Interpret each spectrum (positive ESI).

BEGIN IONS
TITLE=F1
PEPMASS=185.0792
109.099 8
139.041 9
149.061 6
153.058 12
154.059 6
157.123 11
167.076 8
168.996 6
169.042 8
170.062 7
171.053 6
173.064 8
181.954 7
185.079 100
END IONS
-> The ion is C9H13O4+. A better scan would help confirm this. It comes off at 2.2 min.

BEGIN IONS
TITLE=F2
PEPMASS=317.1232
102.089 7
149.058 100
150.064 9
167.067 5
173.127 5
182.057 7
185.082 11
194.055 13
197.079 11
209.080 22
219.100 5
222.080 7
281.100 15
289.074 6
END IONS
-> C14H21O8+; most likely C14H20O8 as [M+H]+. No structure assigned. A better scan would help confirm this. Estimated probability 0.92. It comes off at 2.3 min.
Peak assignments: 281.100: C14H17O6+ loss of 2 H2O; 219.100: C13H15O3+ loss of CH6O5; 209.080: C11H13O4+ loss of C3H8O4; 197.079: C10H13O4+ loss of C4H8O4; 149.058: C9H9O2+ loss of C5H12O6

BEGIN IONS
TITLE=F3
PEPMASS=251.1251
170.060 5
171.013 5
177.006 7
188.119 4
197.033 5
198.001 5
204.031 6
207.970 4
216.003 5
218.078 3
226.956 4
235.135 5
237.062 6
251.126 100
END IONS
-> Tentative composition C12H20NaO4+. This ion alone may not settle the call. It comes off at 2.3 min.

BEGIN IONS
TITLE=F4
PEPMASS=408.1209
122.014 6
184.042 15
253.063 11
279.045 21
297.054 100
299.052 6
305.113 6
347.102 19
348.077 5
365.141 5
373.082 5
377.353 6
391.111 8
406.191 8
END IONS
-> Tentative composition C18H22N3O6S+. This ion alone may not settle the call. Estimated probability 0.52. It comes off at 2.4 min.
Peak assignments: 373.082: C18H17N2O5S+ loss of H2O + NH3; 347.102: C17H19N2O4S+ loss of CH3NO2; 299.052: C16H11O6+ loss of C2H11N3S; 279.045: C17H11O2S+ loss of CH11N3O4; 253.063: C11H13N2O3S+ loss of C7H9NO3; 184.042: C8H10NO2S+

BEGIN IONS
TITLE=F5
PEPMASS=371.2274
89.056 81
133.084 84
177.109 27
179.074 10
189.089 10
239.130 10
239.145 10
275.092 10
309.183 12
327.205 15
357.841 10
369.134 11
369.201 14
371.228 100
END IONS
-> The ion is C16H35O9+. A better scan would help confirm this. It comes off at 2.4 min.

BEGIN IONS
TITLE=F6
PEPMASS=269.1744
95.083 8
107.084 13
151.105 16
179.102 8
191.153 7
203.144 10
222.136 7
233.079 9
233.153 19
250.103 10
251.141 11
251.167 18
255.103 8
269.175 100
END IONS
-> Tentative composition C15H25O4+. It comes off at 2.4 min.

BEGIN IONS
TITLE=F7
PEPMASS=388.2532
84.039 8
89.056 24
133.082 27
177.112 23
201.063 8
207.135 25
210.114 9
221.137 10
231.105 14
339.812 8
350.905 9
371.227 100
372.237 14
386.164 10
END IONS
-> [M+NH4]+ of C16H34O9, probably Octaethylene glycol, OCCOCCOCCOCCOCCOCCOCCOCCO. A better scan would help confirm this. Estimated probability 0.85. It comes off at 2.4 min.
Peak assignments: 371.227: C16H35O9+ loss of NH3; 207.135: C13H19O2+ loss of C3H19NO7; 177.112: C8H17O4+ (*CCOCCOCCOCCO)
Possible structures for C16H34O9 [M+NH4]+ (probability): Octaethylene glycol, OCCOCCOCCOCCOCCOCCOCCOCCO 85%; something else 15%

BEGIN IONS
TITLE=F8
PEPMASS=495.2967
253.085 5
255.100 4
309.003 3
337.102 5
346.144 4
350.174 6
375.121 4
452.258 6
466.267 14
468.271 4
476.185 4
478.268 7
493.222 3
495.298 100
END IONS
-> Mass differences fit NH3 to 478.268. It comes off at 2.4 min.

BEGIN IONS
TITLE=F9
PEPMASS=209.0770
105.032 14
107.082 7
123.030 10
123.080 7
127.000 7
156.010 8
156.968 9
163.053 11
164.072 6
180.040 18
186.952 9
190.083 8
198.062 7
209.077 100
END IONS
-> Tentative composition C9H14NaO4+. A better scan would help confirm this. It comes off at 2.4 min.

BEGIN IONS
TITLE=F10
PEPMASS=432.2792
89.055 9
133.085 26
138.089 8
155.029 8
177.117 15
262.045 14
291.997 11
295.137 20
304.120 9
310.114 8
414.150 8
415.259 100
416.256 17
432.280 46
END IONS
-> Tentative composition C18H42NO10+. This ion alone may not settle the call. It comes off at 2.5 min.

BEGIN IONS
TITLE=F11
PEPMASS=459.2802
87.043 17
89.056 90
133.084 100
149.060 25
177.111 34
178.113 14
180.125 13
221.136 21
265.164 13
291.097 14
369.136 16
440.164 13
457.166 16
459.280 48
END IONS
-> [M+H]+ of C20H42O11, probably decaethylene glycol, OCCOCCOCCOCCOCCOCCOCCOCCOCCOCCO. It comes off at 2.5 min.

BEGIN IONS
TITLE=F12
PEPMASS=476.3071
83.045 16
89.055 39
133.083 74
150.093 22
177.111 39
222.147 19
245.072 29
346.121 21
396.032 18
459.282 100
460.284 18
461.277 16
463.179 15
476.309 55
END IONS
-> Tentative composition C20H46NO11+. Some main peaks are unassigned, so the spectrum may be mixed. It comes off at 2.5 min.

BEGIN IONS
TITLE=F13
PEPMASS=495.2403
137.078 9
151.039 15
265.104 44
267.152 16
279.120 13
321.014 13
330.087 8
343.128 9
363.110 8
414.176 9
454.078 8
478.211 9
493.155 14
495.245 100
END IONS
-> Tentative formulas, best first: C27H35N4O3S+, score 0.10. Mass differences fit NH3 to 478.211. It comes off at 2.5 min.

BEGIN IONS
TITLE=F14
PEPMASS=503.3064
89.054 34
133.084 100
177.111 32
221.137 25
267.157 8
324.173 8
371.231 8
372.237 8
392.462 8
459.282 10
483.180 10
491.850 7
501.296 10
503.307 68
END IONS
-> [M+H]+ of C22H46O12, probably undecaethylene glycol, OCCOCCOCCOCCOCCOCCOCCOCCOCCOCCOCCO. Estimated probability 0.82. It comes off at 2.6 min.
Peak assignments: 503.307: precursor; 459.282: C20H43O11+ loss of C2H4O; 267.157: C15H23O4+; 221.137: C10H21O5+ (*CCOCCOCCOCCOCCO); 177.111: C8H17O4+ (*CCOCCOCCOCCO); 133.084: C6H13O3+ (*CCOCCOCCO)
Possible structures for C22H46O12 [M+H]+ (probability): undecaethylene glycol, OCCOCCOCCOCCOCCOCCOCCOCCOCCOCCOCCO 82%; something else 18%

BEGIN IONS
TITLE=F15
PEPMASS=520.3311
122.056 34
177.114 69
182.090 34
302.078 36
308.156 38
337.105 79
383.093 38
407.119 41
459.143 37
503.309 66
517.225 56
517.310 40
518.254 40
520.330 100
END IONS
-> Tentative composition C22H50NO12+. A better scan would help confirm this. Some main peaks are unassigned, so the spectrum may be mixed. It comes off at 2.6 min.

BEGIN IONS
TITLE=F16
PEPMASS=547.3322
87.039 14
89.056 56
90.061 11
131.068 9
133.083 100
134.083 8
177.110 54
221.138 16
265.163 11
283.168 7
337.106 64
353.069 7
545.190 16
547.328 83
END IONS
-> Tentative composition C24H51O13+. A better scan would help confirm this. Some main peaks are unassigned, so the spectrum may be mixed. It comes off at 2.6 min.

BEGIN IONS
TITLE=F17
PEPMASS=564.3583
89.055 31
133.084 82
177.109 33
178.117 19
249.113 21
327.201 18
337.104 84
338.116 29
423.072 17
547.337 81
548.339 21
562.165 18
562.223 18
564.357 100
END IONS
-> Tentative composition C24H54NO13+. It comes off at 2.6 min.

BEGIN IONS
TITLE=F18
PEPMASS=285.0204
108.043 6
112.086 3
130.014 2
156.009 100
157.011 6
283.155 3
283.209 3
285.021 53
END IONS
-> [M+H]+ of C10H9ClN4O2S, probably Sulfachloropyridazine, Nc1ccc(S(=O)(=O)Nc2ccc(Cl)nn2)cc1. Estimated probability 0.89. It comes off at 2.6 min.
Possible structures for C10H9ClN4O2S [M+H]+ (probability): Sulfachloropyridazine, Nc1ccc(S(=O)(=O)Nc2ccc(Cl)nn2)cc1 89%; Sulfaclozine, Nc1ccc(S(=O)(=O)Nc2cncc(Cl)n2)cc1 4%; something else 7%

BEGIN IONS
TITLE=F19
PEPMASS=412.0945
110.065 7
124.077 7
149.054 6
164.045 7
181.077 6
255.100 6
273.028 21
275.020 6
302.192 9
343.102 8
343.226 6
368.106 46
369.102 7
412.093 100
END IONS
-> Tentatively cefprozil, CC=CC1=C(C(=O)O)N2C(=O)C(NC(=O)C(N)c3ccc(O)cc3)C2SC1 or a related isomer (C18H19N3O5S, [M+Na]+). This ion alone may not settle the call. Estimated probability 0.65. It comes off at 2.6 min.
Peak assignments: 412.093: precursor; 368.106: C17H19N3NaO3S+ loss of CO2; 149.054: C4H9N2O4+; 124.077: C7H10NO+

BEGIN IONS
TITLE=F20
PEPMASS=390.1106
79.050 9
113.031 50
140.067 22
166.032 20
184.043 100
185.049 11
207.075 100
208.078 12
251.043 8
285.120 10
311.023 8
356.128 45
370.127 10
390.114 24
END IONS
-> Likely cefprozil, CC=CC1=C(C(=O)O)N2C(=O)C(NC(=O)C(N)c3ccc(O)cc3)C2SC1 or a close isomer (C18H19N3O5S, [M+H]+). Estimated probability 0.74. It comes off at 2.6 min.
Peak assignments: 390.114: precursor; 285.120: C16H17N2O3+ loss of C2H3NO2S; 207.075: C10H11N2O3+ loss of C8H9NO2S; 184.043: C8H10NO2S+; 166.032: C8H8NOS+
Possible structures for C18H19N3O5S [M+H]+ (probability): cefprozil, CC=CC1=C(C(=O)O)N2C(=O)C(NC(=O)C(N)c3ccc(O)cc3)C2SC1 74%; something else 26%

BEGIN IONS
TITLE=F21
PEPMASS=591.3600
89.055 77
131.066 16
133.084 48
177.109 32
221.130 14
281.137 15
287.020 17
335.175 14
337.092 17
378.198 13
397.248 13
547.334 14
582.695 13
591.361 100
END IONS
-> Tentative composition C26H55O14+. A better scan would help confirm this. It comes off at 2.6 min.

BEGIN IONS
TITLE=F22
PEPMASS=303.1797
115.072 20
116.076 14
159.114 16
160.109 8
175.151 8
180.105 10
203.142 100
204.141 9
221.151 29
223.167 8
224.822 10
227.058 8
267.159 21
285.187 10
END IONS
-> Tentative composition C15H27O6+. Estimated probability 0.86. It comes off at 2.7 min.
Peak assignments: 267.159: C15H23O4+ loss of 2 H2O; 223.167: C14H23O2+ loss of CH4O4; 221.151: C14H21O2+ loss of CH6O4; 203.142: C14H19O+ loss of CH8O5; 159.114: C12H15+ loss of C3H12O6

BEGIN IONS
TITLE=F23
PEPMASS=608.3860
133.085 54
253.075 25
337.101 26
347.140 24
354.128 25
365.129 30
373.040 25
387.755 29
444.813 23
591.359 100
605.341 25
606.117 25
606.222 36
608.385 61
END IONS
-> The ion is C26H58NO14+. A better scan would help confirm this. It comes off at 2.7 min.

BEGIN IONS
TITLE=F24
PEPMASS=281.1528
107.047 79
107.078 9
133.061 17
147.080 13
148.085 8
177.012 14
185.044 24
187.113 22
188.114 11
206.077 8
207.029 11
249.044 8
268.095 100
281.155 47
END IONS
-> Tentative composition C19H21O2+. A better scan would help confirm this. Some main peaks are unassigned, so the spectrum may be mixed. It comes off at 2.8 min.

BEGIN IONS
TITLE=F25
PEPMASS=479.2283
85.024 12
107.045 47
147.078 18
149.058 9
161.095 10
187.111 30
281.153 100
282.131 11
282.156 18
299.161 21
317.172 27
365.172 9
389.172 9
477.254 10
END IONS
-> Tentatively OCC1OC(OC(CCc2ccc(O)cc2)CC(O)CCc2ccc(O)cc2)C(O)C(O)C1O or a related isomer (C25H34O9, [M+H]+). Estimated probability 0.51. It comes off at 2.8 min.
Peak assignments: 389.172: C25H25O4+ loss of H10O5; 365.172: C23H25O4+ loss of C2H10O5; 317.172: C19H25O4+ loss of C6H10O5; 299.161: C19H23O3+ loss of C6H12O6; 281.153: C19H21O2+ loss of C6H14O7; 187.111: C13H15O+; 161.095: C11H13O+; 149.058: C9H9O2+; 147.078: C10H11O+
Possible structures for C25H34O9 [M+H]+ (probability): OCC1OC(OC(CCc2ccc(O)cc2)CC(O)CCc2ccc(O)cc2)C(O)C(O)C1O 30%; OCC1OC(OC(CCc2ccc(O)cc2)C(O)CCCc2ccc(O)cc2)C(O)C(O)C1O 4%; something else 66%

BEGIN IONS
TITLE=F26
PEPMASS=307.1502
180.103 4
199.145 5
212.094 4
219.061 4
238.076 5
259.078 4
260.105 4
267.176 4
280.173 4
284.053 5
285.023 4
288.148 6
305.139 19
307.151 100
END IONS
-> Tentative composition C15H24NaO5+. A better scan would help confirm this. It comes off at 2.8 min.

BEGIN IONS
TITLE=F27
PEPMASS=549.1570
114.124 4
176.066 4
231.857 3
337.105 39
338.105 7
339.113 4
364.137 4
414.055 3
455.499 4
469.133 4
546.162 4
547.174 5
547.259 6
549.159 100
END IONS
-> C24H30NaO13+; most likely C24H30O13 as [M+Na]+. No structure assigned. This ion alone may not settle the call. Estimated probability 0.82. It comes off at 2.9 min.
Peak assignments: 549.159: precursor; 337.105: C18H18NaO5+

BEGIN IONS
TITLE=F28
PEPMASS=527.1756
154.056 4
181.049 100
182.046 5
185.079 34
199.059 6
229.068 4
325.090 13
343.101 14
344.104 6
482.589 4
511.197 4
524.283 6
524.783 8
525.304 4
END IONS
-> C24H31O13+; most likely C24H30O13 as [M+H]+. No structure assigned. Estimated probability 0.77. It comes off at 2.9 min.
Peak assignments: 343.101: C15H19O9+ loss of C9H12O4; 325.090: C15H17O8+; 229.068: C10H13O6+; 199.059: C9H11O5+; 185.079: C9H13O4+; 181.049: C9H9O4+
Possible structures for C24H30O13 [M+H]+ (probability): COc1cc(C(=O)OCC2OC(Oc3cc(OC)c(OC)c(OC)c3)C(O)C(O)C2O)cc(OC)c1O 21%; COc1cc(OC)c(OC2OC(COC(=O)c3cc(OC)c(O)c(OC)c3)C(O)C(O)C2O)c(OC)c1 (in silico) 3%; something else 76%

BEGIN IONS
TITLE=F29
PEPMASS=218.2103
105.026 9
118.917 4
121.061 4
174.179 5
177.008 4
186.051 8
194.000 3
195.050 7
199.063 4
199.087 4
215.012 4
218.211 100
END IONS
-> Tentative composition C12H28NO2+. A better scan would help confirm this. It comes off at 2.9 min.

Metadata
Sample origin: Homo sapiens
Acquired on: maXis
Clinical group: healthy
Material: feces
Study: DrugMetabolism
